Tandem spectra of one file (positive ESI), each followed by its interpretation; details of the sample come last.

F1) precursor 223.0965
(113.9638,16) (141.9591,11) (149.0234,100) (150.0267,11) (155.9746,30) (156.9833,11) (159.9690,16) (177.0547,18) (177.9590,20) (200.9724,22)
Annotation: C12H14O4, seen as [M+H]+; assigned to Diethyl phthalate, CCOC(=O)c1ccccc1C(=O)OCC. Much of the strong signal is not assigned to this ion. Eluted at 267 s.

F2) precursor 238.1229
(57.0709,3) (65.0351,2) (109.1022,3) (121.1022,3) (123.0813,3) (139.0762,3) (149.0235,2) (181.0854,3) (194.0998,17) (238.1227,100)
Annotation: By mass alone: 123.0813 C8H11O+, 121.1022 C9H13+, 109.1022 C8H13+, 57.0709 C4H9+. Eluted at 139 s.

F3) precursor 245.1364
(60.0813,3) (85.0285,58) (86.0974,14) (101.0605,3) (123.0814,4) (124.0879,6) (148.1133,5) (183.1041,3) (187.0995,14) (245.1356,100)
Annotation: By mass alone: 86.0974 C5H12N+, 60.0813 C3H10N+. Often a marker: 86.0974 (leucine or isoleucine immonium); isomers are possible. Eluted at 104 s.

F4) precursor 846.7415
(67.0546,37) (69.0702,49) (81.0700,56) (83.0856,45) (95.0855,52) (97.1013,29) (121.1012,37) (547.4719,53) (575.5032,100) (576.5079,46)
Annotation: By mass alone: 121.1012 C9H13+, 97.1013 C7H13+, 95.0855 C7H11+, 83.0856 C6H11+, 81.0700 C6H9+, 69.0702 C5H9+, 67.0546 C5H7+. Eluted at 450 s.

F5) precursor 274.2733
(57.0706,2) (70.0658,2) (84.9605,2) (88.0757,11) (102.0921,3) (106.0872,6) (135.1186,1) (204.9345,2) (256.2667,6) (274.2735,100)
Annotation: [M+H]+ of C16H35NO2; a weak lead is Lauryldiethanolamine, CCCCCCCCCCCCN(CCO)CCO or something close to it. Class: Organonitrogen compounds. Confidence 0.58. Eluted at 286 s.
Assigned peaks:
274.2735 C16H36NO2+ precursor
106.0872 C4H12NO2+
102.0921 C5H12NO+
88.0757 C4H10NO+
70.0658 C4H8N+
57.0706 C4H9+
Candidates, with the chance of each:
Lauryldiethanolamine, CCCCCCCCCCCCN(CCO)CCO as [M+H]+ 58%
Palmitic acid, CCCCCCCCCCCCCCCC(=O)O as [M+NH4]+ 29%
not listed 13%

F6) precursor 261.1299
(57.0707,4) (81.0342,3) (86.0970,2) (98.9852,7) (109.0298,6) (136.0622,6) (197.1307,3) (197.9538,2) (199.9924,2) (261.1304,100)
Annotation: By mass alone: 81.0342 C5H5O+, 57.0707 C4H9+. Eluted at 43 s.

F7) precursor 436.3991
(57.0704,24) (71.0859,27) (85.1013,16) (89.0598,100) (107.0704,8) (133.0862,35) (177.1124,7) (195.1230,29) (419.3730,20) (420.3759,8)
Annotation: Likely 2-[2-[2-(2-hexadecoxyethoxy)ethoxy]ethoxy]ethanol, CCCCCCCCCCCCCCCCOCCOCCOCCOCCO or a close isomer (C24H50O5, [M+NH4]+). Class: Organooxygen compounds. Confidence 0.71. Eluted at 361 s.
Assigned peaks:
419.3730 C24H51O5+
195.1230 C8H19O5+
107.0704 C4H11O3+
85.1013 C6H13+
71.0859 C5H11+
57.0704 C4H9+
Candidates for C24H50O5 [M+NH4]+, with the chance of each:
2-[2-[2-(2-hexadecoxyethoxy)ethoxy]ethoxy]ethanol, CCCCCCCCCCCCCCCCOCCOCCOCCOCCO 71%
not listed 29%

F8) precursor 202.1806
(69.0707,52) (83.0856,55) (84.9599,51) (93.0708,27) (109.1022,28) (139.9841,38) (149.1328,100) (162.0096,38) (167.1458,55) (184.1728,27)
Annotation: Ion C11H24NO2+, likely [M+NH4]+ of C11H20O2; structure open. Confidence 0.76. Eluted at 189 s.
Assigned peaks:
149.1328 C11H17+
109.1022 C8H13+
93.0708 C7H9+
83.0856 C6H11+
69.0707 C5H9+

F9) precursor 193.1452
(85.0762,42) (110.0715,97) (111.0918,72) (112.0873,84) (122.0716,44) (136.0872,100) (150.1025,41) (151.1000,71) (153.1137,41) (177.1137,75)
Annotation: Ion formula probably C10H17N4+. This spectrum alone may not be enough to confirm it. Confidence 0.57. Eluted at 446 s.
Assigned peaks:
153.1137 C7H13N4+
150.1025 C8H12N3+
136.0872 C7H10N3+
122.0716 C6H8N3+
112.0873 C5H10N3+
111.0918 C6H11N2+
110.0715 C5H8N3+
85.0762 C4H9N2+

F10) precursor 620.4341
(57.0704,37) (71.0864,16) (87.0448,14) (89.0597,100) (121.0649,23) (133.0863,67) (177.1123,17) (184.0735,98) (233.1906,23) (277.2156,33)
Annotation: By mass alone: 89.0597 C4H9O2+, 87.0448 C4H7O2+, 71.0864 C5H11+, 57.0704 C4H9+. Often a marker: 89.0597 (polyethylene glycol unit); isomers are possible. Eluted at 318 s.

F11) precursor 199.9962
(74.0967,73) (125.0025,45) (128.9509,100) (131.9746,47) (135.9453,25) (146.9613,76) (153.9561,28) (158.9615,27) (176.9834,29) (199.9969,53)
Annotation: Reads as inorganic or metal-containing ion. Confidence 0.80. Eluted at 151 s.

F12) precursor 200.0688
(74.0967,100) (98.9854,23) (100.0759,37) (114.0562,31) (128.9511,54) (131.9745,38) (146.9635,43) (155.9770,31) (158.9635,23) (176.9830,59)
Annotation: By mass alone: 74.0967 C4H12N+. Eluted at 37 s.

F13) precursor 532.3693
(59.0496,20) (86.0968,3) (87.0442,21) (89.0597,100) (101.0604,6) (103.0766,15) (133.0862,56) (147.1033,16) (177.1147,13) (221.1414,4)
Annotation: Ion C24H54NO11+, likely [M+NH4]+ of C24H50O11; structure open. Class: Organooxygen compounds. Confidence 0.89. Eluted at 183 s.
Assigned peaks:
177.1147 C11H15NO+•
133.0862 C6H13O3+
101.0604 C5H9O2+
89.0597 C4H9O2+
87.0442 C4H7O2+
59.0496 C3H7O+
Candidates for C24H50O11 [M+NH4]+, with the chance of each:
COCCOCCOCCOCCOCCOCCOCCOCCOCCOCCOC(C)C 17%
not listed 83%

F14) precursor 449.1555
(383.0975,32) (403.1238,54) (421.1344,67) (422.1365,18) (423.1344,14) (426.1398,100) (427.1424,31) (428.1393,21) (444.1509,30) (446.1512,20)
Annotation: Not annotated. Eluted at 319 s.

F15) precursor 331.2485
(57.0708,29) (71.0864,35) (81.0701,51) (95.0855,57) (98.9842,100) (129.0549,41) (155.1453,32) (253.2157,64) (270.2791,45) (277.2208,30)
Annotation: Ion C18H35O5+, likely [M+H]+ of C18H34O5; structure open. Confidence 0.94. Eluted at 284 s.
Assigned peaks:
253.2157 C16H29O2+
129.0549 C6H9O3+
95.0855 C7H11+
81.0701 C6H9+
71.0864 C5H11+
57.0708 C4H9+

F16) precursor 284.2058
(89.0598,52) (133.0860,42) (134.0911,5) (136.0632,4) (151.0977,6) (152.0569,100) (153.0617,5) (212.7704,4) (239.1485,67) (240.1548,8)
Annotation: Ion formula probably C12H30NO6+. Confidence 0.58. Eluted at 44 s.
Assigned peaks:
239.1485 C10H23O6+
133.0860 C6H13O3+
89.0598 C4H9O2+
Candidates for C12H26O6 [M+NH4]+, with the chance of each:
3,6,9,12,15-Pentaoxaheptadecan-1-ol, CCOCCOCCOCCOCCOCCO 26%
not listed 74%

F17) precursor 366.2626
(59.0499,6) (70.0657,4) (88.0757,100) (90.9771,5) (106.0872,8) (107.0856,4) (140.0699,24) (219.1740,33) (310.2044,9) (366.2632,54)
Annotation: Ion C21H36NO4+, likely [M+H]+ of C21H35NO4; structure open. A better scan would help confirm this. Confidence 0.84. Eluted at 245 s.
Assigned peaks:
366.2632 C21H36NO4+ precursor
219.1740 C15H23O+
140.0699 C7H10NO2+
107.0856 C8H11+
106.0872 C4H12NO2+
88.0757 C4H10NO+
70.0657 C4H8N+
59.0499 C3H7O+
Candidates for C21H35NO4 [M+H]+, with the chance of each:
CC(C)(C)c1cc(CCC(=O)N(CCO)CCO)cc(C(C)(C)C)c1O 13%
CC(C)(C)c1cc(CCC(=O)OCCNCCO)cc(C(C)(C)C)c1O (in silico) 11%
not listed 76%

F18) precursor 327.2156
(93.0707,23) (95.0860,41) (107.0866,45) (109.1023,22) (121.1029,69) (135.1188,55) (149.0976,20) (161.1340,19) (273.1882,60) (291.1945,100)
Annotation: Ion formula probably C18H31O5+. Eluted at 273 s.

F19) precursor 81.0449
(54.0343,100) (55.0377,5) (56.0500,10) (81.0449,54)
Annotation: Ion C4H5N2+, likely [M+H]+ of C4H4N2; structure open. Confidence 0.90. Eluted at 349 s.
Assigned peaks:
81.0449 C4H5N2+ precursor
54.0343 C3H4N+
Candidates, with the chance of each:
Pyrimidine, c1cncnc1 as [M+H]+ 18%
1H-imidazol-5-ylmethanol, OCc1cnc[nH]1 as [M+H-H2O]+ 7%
Pyrazine, c1cnccn1 as [M+H]+ 3%
not listed 72%

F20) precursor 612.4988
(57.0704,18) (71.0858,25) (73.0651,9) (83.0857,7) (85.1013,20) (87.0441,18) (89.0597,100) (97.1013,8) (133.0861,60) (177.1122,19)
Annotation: By mass alone: 97.1013 C7H13+, 89.0597 C4H9O2+, 87.0441 C4H7O2+, 85.1013 C6H13+, 83.0857 C6H11+, 71.0858 C5H11+, 57.0704 C4H9+. Often a marker: 89.0597 (polyethylene glycol unit); isomers are possible. Eluted at 360 s.

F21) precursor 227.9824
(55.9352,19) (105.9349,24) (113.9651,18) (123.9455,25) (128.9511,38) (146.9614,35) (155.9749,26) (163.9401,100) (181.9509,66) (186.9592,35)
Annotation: Reads as inorganic or metal-containing ion. Confidence 0.80. Eluted at 486 s.

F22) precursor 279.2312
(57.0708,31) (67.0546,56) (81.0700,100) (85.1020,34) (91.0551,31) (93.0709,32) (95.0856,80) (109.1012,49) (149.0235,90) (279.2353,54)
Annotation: By mass alone: 109.1012 C8H13+, 95.0856 C7H11+, 93.0709 C7H9+, 91.0551 C7H7+, 85.1020 C6H13+, 81.0700 C6H9+, 67.0546 C5H7+, 57.0708 C4H9+. Often a marker: 91.0551 (benzyl or tropylium); isomers are possible. Eluted at 269 s.

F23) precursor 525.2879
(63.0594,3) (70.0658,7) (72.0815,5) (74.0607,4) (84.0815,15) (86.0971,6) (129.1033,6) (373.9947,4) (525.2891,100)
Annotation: By mass alone: 129.1033 C6H13N2O+, 86.0971 C5H12N+, 84.0815 C5H10N+, 74.0607 C3H8NO+, 72.0815 C4H10N+, 70.0658 C4H8N+. Often a marker: 86.0971 (leucine or isoleucine immonium), 84.0815 (lysine or pipecolate immonium), 70.0658 (proline immonium); isomers are possible. Eluted at 144 s.

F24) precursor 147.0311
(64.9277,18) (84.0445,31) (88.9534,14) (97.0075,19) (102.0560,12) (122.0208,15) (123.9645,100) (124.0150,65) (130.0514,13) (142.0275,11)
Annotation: By mass alone: 84.0445 C4H6NO+. Often a marker: 84.0445 (glutamate or glutamine fragment); isomers are possible. Eluted at 123 s.

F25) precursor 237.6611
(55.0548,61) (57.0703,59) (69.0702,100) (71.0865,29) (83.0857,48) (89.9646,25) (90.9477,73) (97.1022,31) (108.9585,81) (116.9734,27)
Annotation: Unknown. Eluted at 374 s.

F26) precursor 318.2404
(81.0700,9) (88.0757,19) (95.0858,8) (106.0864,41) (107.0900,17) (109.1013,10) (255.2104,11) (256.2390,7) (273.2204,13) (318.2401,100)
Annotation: Ion formula probably C18H33NNaO2+. Another ion of the same compound would help confirm this. Confidence 0.89. Eluted at 316 s.
Assigned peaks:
318.2401 C18H33NNaO2+ precursor
273.2204 C17H30NaO+
109.1013 C8H13+
106.0864 C4H12NO2+
95.0858 C7H11+
88.0757 C4H10NO+
81.0700 C6H9+

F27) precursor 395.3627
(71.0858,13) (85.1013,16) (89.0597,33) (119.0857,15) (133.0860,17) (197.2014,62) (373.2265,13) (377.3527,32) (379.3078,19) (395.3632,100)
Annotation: Ion formula probably C24H47N2O2+. A better scan would help confirm this. Confidence 0.80. Eluted at 308 s.
Assigned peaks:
395.3632 C24H47N2O2+ precursor
377.3527 C24H45N2O+
197.2014 C12H25N2+
119.0857 C9H11+
85.1013 C6H13+
71.0858 C5H11+

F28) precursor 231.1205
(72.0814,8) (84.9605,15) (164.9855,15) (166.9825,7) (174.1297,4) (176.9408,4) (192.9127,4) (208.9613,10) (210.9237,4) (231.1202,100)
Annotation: By mass alone: 72.0814 C4H10N+. Eluted at 71 s.

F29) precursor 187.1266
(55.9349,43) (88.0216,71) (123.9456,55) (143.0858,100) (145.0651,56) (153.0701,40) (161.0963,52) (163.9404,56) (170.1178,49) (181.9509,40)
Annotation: Ion formula probably C9H19N2S+. This spectrum alone may not be enough to confirm it. Much of the strong signal is not assigned to this ion. Eluted at 137 s.

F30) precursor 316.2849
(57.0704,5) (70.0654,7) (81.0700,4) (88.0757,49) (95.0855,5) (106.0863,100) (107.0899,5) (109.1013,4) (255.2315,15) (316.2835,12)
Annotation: Likely N,N-bis(2-hydroxyethyl)tetradecanamide, CCCCCCCCCCCCCC(=O)N(CCO)CCO or a close isomer (C18H37NO3, [M+H]+). Class: Fatty Acyls. Confidence 0.72. Eluted at 317 s.
Assigned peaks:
316.2835 C18H38NO3+ precursor
255.2315 C16H31O2+
106.0863 C4H12NO2+
95.0855 C7H11+
88.0757 C4H10NO+
70.0654 C4H8N+
57.0704 C4H9+
Candidates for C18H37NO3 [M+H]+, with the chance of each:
N,N-bis(2-hydroxyethyl)tetradecanamide, CCCCCCCCCCCCCC(=O)N(CCO)CCO 72%
not listed 28%

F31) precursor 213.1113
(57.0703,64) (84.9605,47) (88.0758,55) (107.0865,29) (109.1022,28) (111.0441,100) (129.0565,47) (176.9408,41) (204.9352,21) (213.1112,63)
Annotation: By mass alone: 109.1022 C8H13+, 107.0865 C8H11+, 88.0758 C4H10NO+, 57.0703 C4H9+. Eluted at 177 s.

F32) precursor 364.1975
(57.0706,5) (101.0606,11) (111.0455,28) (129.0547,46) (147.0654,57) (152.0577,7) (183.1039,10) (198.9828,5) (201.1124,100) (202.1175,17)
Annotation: [M+NH4]+ of C16H26O8; best candidate, uncertain: 6-[4-(5-carboxypentanoyloxy)butoxy]-6-oxohexanoic acid, O=C(O)CCCCC(=O)OCCCCOC(=O)CCCCC(=O)O. Class: Carboxylic acids and derivatives. Confidence 0.61. Eluted at 207 s.
Assigned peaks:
201.1124 C10H17O4+
183.1039 C13H13N+•
147.0654 C6H11O4+
129.0547 C6H9O3+
101.0606 C5H9O2+
57.0706 C4H9+
Candidates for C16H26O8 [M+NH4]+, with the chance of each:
6-[4-(5-carboxypentanoyloxy)butoxy]-6-oxohexanoic acid, O=C(O)CCCCC(=O)OCCCCOC(=O)CCCCC(=O)O 61%
6-[3-(5-carboxypentanoyloxy)butoxy]-6-oxohexanoic acid, CC(CCOC(=O)CCCCC(=O)O)OC(=O)CCCCC(=O)O 15%
not listed 24%

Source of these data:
Organism: Mus musculus
Acquired on: Q-Exactive
Preparation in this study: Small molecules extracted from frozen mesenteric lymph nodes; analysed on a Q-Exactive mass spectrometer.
Time: 6 weeks
Latitude and longitude as deposited: 32.84 N, 117.26 W
Medium: high-fat diet
Material: mesenteric lymph node
Treatment: IHH exposure in chamber
Genotype: LDLR knockout
Study: Mouse Mesenteric Lymph Node Metabolites
Keywords: Mouse, Lymph Node
